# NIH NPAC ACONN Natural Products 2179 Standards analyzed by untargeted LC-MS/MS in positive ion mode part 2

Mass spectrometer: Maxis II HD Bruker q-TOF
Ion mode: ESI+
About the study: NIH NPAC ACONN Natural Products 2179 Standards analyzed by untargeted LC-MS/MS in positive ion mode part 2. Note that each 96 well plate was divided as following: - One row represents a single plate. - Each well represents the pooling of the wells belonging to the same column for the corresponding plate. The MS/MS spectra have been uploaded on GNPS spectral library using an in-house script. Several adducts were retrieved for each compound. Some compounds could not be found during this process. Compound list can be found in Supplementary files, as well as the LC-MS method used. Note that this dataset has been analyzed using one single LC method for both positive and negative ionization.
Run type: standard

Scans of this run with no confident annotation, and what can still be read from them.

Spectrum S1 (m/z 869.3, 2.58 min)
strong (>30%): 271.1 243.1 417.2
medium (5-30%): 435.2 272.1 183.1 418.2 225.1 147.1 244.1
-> Tentative composition C46H45N8O10+. Another ion of the same compound would help confirm this. Confidence 0.54.

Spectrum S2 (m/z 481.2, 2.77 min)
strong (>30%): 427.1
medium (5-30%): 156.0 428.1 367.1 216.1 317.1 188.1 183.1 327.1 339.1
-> Likely metal adduct ion. Confidence 0.58.

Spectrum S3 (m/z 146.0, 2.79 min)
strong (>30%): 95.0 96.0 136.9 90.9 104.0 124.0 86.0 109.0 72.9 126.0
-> Likely inorganic or metal-containing ion. A better scan would help confirm this. Confidence 0.62.

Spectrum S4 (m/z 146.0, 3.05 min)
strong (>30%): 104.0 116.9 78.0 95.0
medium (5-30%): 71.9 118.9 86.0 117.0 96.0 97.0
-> Likely inorganic or metal-containing ion. A better scan would help confirm this. Confidence 0.62.

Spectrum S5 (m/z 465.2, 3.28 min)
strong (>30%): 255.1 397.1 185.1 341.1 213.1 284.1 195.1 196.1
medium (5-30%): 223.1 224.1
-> Tentatively COC(=O)C(CC1(O)c2ccccc2N2C(=O)C(C)(C)N(O)C21)n1cnc2ccccc2c1=O (C24H24N4O6, [M+H]+). Class: Carboxylic acids and derivatives. Confidence 0.61.
Possible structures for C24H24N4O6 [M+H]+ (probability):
  COC(=O)C(CC1(O)c2ccccc2N2C(=O)C(C)(C)N(O)C21)n1cnc2ccccc2c1=O, p=61%
  other, p=39%

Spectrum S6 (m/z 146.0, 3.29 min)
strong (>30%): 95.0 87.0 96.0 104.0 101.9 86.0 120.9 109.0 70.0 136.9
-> Likely inorganic or metal-containing ion. A better scan would help confirm this. Confidence 0.65.

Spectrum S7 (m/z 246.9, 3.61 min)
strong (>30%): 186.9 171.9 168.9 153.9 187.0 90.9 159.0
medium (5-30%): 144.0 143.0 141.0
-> Likely inorganic or metal-containing ion. A better scan would help confirm this. Confidence 0.73.

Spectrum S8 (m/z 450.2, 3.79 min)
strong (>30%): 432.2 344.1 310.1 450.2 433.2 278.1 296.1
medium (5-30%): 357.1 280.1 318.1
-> [M+H]+ of C27H31NO5; a weak lead is Yaequinolone J1, COc1ccc(C2(O)c3c(ccc4c3OC(C)(CCC=C(C)C)C=C4)NC(=O)C2OC)cc1 or something close to it. Class: Quinolines and derivatives. Confidence 0.58.
Possible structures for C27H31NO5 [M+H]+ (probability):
  Yaequinolone J1, COc1ccc(C2(O)c3c(ccc4c3OC(C)(CCC=C(C)C)C=C4)NC(=O)C2OC)cc1, p=44%
  COc1cccc(C2(O)c3c(ccc4c3OC(C)(CCC=C(C)C)C=C4)NC(=O)C2OC)c1, p=13%
  other, p=43%

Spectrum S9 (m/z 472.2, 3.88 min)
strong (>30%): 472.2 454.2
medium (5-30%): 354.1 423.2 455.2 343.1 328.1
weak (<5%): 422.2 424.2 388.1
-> Likely formula C27H31NO5 ([M+Na]+, ion C27H31NNaO5+). Class: Quinolines and derivatives. Confidence 0.78.
Possible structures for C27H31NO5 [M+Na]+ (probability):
  Yaequinolone J1, COc1ccc(C2(O)c3c(ccc4c3OC(C)(CCC=C(C)C)C=C4)NC(=O)C2OC)cc1, p=43%
  Pesimquinolone D, C=C(C)C1CCC(C)=CC1c1ccc2c(c1O)C(O)(c1ccc(OC)cc1)C(OC)C(=O)N2, p=12%
  COc1cccc(C2(O)c3c(ccc4c3OC(C)(CCC=C(C)C)C=C4)NC(=O)C2OC)c1, p=7%
  other, p=38%

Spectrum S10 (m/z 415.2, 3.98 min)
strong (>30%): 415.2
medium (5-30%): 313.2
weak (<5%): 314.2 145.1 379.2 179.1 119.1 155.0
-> Tentative composition C23H36NaO5+. Confidence 0.81.
Possible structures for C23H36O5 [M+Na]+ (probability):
  CCC(C)C(=O)OC1CCCC2C=CC(C)C(CCC3CC(O)CC(=O)O3)C21, p=14%
  CCC(C)C(=O)OC1CC(C)CC2C=CCC(CCC3CC(O)CC(=O)O3)C21, p=8%
  CCC(C)C(=O)OC1CCC=C2C=CC(C)C(CCCCC(O)CC(=O)O)C21, p=5%
  other, p=73%

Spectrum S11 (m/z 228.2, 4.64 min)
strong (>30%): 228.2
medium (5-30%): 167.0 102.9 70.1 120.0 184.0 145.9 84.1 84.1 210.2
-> Tentative composition C14H30NO+. A better scan would help confirm this.

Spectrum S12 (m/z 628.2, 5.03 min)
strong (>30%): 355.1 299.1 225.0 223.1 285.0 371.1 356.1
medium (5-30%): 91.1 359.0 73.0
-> Likely siloxane background ion. Confidence 0.95.

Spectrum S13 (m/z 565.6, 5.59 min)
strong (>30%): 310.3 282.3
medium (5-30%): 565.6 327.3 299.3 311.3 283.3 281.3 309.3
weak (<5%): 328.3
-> Likely N-[2-(hexadecanoylamino)ethyl]octadecanamide, CCCCCCCCCCCCCCCCCC(=O)NCCNC(=O)CCCCCCCCCCCCCCC or a close isomer (C36H72N2O2, [M+H]+). Class: Fatty Acyls. Confidence 0.73.
Possible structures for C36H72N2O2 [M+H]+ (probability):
  N-[2-(hexadecanoylamino)ethyl]octadecanamide, CCCCCCCCCCCCCCCCCC(=O)NCCNC(=O)CCCCCCCCCCCCCCC, p=73%
  other, p=27%

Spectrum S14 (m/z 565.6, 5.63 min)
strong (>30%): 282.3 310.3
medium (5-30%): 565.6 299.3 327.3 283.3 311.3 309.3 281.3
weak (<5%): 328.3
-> Likely N-[2-(hexadecanoylamino)ethyl]octadecanamide, CCCCCCCCCCCCCCCCCC(=O)NCCNC(=O)CCCCCCCCCCCCCCC or a close isomer (C36H72N2O2, [M+H]+). Class: Fatty Acyls. Confidence 0.73.
Possible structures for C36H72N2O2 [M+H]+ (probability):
  N-[2-(hexadecanoylamino)ethyl]octadecanamide, CCCCCCCCCCCCCCCCCC(=O)NCCNC(=O)CCCCCCCCCCCCCCC, p=73%
  other, p=27%

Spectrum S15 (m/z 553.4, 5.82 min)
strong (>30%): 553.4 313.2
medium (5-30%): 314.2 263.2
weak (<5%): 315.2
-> Likely formula C30H58O5S ([M+Na]+, ion C30H58NaO5S+). Confidence 0.71.
Possible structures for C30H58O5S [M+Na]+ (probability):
  Didodecyl 3,3'-sulphinylbispropionate, CCCCCCCCCCCCOC(=O)CC[S+]([O-])CCC(=O)OCCCCCCCCCCCC, p=37%
  other, p=63%

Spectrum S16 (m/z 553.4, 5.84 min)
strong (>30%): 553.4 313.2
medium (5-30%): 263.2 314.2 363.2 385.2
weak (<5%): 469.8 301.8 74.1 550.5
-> [M+Na]+ of C33H54O5; a weak lead is vitamin e succinate, Cc1c(C)c2c(c(C)c1OC(=O)CCC(=O)O)CCC(C)(CCCC(C)CCCC(C)CCCC(C)C)O2 or something close to it. Confidence 0.56.
Possible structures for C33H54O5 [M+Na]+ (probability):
  vitamin e succinate, Cc1c(C)c2c(c(C)c1OC(=O)CCC(=O)O)CCC(C)(CCCC(C)CCCC(C)CCCC(C)C)O2, p=56%
  other, p=44%

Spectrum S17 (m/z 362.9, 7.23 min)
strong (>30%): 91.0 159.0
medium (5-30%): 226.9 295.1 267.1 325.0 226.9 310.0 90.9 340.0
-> Likely inorganic or metal-containing ion. Confidence 0.80.

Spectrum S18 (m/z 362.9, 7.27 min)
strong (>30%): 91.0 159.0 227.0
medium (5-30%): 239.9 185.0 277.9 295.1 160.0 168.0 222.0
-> Likely salt cluster ion: C5H5O10Na6+. Confidence 0.94.

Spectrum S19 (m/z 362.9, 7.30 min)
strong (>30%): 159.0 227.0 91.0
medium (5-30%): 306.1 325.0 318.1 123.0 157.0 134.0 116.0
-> Likely inorganic or metal-containing ion. Confidence 0.80.

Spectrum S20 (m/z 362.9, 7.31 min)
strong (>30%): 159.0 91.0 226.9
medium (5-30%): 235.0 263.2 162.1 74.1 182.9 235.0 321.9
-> Likely inorganic or metal-containing ion. Confidence 0.80.

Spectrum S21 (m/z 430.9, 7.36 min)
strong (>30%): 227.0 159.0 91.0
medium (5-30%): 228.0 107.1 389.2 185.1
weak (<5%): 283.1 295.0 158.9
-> Likely inorganic or metal-containing ion. Confidence 0.80.

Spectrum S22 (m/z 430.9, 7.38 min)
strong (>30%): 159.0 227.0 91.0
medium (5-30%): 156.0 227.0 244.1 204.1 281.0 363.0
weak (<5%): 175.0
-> Likely inorganic or metal-containing ion. Confidence 0.80.

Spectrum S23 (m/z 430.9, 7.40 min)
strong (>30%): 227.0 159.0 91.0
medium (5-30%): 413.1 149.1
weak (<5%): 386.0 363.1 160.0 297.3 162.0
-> Likely inorganic or metal-containing ion. Confidence 0.80.

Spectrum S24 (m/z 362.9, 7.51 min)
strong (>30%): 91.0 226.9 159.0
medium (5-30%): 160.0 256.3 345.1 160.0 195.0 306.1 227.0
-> Likely inorganic or metal-containing ion. Confidence 0.80.

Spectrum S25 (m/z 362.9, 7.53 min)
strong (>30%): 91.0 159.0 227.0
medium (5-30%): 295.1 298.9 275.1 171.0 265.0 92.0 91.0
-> Likely inorganic or metal-containing ion. Confidence 0.80.

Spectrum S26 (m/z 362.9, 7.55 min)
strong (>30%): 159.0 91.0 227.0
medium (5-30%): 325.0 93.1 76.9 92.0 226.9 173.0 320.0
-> Likely inorganic or metal-containing ion. Confidence 0.80.

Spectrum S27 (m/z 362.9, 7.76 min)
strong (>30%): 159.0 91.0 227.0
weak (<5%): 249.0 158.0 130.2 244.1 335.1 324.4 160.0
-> Likely inorganic or metal-containing ion. Confidence 0.80.

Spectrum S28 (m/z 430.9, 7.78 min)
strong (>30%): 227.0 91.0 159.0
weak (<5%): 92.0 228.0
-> Likely inorganic or metal-containing ion. Confidence 0.80.

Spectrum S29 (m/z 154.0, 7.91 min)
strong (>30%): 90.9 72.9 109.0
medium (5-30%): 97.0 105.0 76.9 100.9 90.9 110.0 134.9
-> Likely inorganic or metal-containing ion. A better scan would help confirm this. Confidence 0.78.

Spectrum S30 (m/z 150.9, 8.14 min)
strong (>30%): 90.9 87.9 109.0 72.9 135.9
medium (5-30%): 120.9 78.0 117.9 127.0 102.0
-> Likely inorganic or metal-containing ion. Confidence 0.80.

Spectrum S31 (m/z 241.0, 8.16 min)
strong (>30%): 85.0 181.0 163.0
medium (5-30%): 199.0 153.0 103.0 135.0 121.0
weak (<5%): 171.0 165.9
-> Likely inorganic or metal-containing ion. Confidence 0.80.

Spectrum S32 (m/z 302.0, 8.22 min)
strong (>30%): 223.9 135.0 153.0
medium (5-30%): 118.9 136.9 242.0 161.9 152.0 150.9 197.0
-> Likely inorganic or metal-containing ion. Confidence 0.80.

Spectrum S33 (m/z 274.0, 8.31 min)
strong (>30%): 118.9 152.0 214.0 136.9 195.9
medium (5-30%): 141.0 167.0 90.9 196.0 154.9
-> Likely inorganic or metal-containing ion. Confidence 0.80.

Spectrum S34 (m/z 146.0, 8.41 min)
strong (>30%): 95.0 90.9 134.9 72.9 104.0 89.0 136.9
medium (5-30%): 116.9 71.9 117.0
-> Likely inorganic or metal-containing ion. A better scan would help confirm this. Confidence 0.62.

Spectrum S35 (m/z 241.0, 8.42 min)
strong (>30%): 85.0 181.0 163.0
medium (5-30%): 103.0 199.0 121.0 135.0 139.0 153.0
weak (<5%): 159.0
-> Likely inorganic or metal-containing ion. Confidence 0.80.

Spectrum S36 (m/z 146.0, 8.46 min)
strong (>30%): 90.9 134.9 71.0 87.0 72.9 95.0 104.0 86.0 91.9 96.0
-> Likely inorganic or metal-containing ion. Confidence 0.80.
